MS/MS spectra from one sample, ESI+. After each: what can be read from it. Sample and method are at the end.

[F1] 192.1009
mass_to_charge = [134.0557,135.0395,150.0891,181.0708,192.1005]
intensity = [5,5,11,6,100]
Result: Ion formula C11H14NO2+; adduct and structure open. tR 3.3 min.

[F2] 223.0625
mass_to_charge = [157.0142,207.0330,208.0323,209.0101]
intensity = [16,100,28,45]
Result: Reads as siloxane background ion. Estimated probability 0.95. tR 5.8 min.

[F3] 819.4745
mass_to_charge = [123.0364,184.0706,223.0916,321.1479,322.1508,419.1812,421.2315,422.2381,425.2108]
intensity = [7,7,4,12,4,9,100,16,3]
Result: Best ion formula, uncertain: C36H78NaO14P2+. Estimated probability 0.82. tR 8.1 min.

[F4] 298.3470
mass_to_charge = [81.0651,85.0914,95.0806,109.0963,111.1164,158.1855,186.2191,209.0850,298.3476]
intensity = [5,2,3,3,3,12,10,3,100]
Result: Best ion formula, uncertain: C20H44N+. tR 8.3 min.

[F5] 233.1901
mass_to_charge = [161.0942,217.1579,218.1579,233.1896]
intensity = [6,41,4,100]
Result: C16H25O+; most likely C16H24O as [M+H]+. No structure assigned. Estimated probability 0.81. tR 8.5 min.
Peak assignments: m/z 161.0942 C11H13O+ loss of C5H12 | m/z 217.1579 C15H21O+ loss of CH4 | m/z 233.1896 precursor
Possible structures for C16H24O [M+H]+ (probability): 1-(3,5-ditert-butylphenyl)ethanone, CC(=O)c1cc(C(C)(C)C)cc(C(C)(C)C)c1 (0.11) | p-Octylacetophenone, CCCCCCCCc1ccc(C(C)=O)cc1 (0.04) | none of these (0.85)

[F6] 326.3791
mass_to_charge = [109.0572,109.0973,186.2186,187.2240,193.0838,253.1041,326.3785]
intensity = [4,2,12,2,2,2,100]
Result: Best ion formula, uncertain: C22H48N+. tR 9.2 min.

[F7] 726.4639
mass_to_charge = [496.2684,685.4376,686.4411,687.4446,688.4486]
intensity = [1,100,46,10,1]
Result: Ranked ion formulas (unconfirmed): C35H68NO14+ 0.12. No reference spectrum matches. tR 13.7 min.

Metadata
Species: Homo sapiens
MS platform: maXis
This injection: blank injection
Material: sputum
Extract: ethyl acetate and methanol
Method: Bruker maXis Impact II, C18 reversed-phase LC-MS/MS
Clinical group: cystic fibrosis
Project: Longitudinal CF Sputum Samples
